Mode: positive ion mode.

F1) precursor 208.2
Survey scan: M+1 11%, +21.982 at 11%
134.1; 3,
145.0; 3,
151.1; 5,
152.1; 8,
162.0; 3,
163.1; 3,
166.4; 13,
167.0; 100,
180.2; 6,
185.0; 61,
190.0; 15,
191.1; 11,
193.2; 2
Tentative composition C10H26NO3+. This spectrum alone may not be enough to confirm it. Observed at 8.2 min. Energy setting: 35.

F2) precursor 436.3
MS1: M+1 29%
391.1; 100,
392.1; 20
Tentative composition C26H46NO4+. This spectrum alone may not be enough to confirm it. Observed at 7.9 min. Energy setting: 35.

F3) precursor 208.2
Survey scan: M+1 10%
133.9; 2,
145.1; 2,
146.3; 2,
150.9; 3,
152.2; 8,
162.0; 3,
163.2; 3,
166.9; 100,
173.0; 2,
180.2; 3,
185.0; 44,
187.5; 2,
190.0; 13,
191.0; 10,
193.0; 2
Tentative composition C10H26NO3+. This spectrum alone may not be enough to confirm it. Observed at 8.0 min. Energy setting: 35.

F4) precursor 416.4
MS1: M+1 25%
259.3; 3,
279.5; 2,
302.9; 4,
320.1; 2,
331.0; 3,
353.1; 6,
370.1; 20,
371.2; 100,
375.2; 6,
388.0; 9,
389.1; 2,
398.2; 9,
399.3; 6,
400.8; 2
Tentative composition C24H50NO4+. This spectrum alone may not be enough to confirm it. Observed at 7.9 min. Energy setting: 35.

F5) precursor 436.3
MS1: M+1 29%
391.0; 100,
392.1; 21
Tentative composition C26H46NO4+. This spectrum alone may not be enough to confirm it. Observed at 8.0 min. Energy setting: 35.

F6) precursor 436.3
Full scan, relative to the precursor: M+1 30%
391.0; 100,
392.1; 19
Tentative composition C26H46NO4+. This spectrum alone may not be enough to confirm it. Observed at 8.0 min. Energy setting: 35.

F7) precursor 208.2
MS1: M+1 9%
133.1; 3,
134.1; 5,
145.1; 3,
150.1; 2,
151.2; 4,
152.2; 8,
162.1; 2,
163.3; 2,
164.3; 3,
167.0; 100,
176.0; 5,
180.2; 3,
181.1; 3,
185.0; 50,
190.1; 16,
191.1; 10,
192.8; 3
Tentative composition C10H26NO3+. This spectrum alone may not be enough to confirm it. Observed at 7.9 min. Energy setting: 35.

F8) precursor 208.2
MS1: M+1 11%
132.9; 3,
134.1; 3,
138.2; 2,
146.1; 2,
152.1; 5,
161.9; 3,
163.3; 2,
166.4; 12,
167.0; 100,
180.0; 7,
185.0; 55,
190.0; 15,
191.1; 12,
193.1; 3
Tentative composition C10H26NO3+. This spectrum alone may not be enough to confirm it. Observed at 8.1 min. Energy setting: 35.

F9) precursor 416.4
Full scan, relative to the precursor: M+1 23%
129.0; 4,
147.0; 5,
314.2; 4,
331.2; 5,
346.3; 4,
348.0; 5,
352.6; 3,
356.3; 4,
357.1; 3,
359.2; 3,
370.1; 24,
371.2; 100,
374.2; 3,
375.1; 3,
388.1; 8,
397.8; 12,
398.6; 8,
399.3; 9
Tentative composition C24H50NO4+. This spectrum alone may not be enough to confirm it. Observed at 8.0 min. Energy setting: 35.

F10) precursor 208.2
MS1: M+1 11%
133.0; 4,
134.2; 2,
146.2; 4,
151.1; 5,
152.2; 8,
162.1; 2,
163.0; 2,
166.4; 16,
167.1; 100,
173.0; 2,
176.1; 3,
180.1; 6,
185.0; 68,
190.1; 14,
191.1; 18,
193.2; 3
Tentative composition C10H26NO3+. This spectrum alone may not be enough to confirm it. Observed at 7.9 min. Energy setting: 35.

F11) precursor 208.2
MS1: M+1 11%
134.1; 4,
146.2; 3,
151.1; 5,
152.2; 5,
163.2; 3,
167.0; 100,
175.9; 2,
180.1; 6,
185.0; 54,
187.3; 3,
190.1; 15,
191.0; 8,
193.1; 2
Tentative composition C10H26NO3+. This spectrum alone may not be enough to confirm it. Observed at 8.0 min. Energy setting: 35.

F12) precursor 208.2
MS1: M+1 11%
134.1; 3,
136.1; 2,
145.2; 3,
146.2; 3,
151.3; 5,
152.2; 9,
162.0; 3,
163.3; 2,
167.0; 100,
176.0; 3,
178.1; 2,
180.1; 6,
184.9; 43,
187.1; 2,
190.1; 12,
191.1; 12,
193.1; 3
Tentative composition C10H26NO3+. This spectrum alone may not be enough to confirm it. Observed at 7.8 min. Energy setting: 35.

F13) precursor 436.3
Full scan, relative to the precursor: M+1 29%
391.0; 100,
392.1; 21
Tentative composition C26H46NO4+. This spectrum alone may not be enough to confirm it. Observed at 7.8 min. Energy setting: 35.

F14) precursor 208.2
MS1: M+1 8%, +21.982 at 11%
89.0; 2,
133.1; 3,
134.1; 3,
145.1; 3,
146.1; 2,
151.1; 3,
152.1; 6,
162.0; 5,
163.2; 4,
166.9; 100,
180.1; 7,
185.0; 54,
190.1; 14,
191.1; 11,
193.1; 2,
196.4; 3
Tentative composition C10H26NO3+. This spectrum alone may not be enough to confirm it. Observed at 8.1 min. Energy setting: 35.

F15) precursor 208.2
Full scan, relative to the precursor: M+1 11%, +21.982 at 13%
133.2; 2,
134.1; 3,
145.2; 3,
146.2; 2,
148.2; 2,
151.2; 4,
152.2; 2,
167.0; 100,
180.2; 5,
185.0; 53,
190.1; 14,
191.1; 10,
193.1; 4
Tentative composition C10H26NO3+. This spectrum alone may not be enough to confirm it. Observed at 7.9 min. Energy setting: 35.

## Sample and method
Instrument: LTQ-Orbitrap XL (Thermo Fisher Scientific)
This injection: a blank or control run
Study: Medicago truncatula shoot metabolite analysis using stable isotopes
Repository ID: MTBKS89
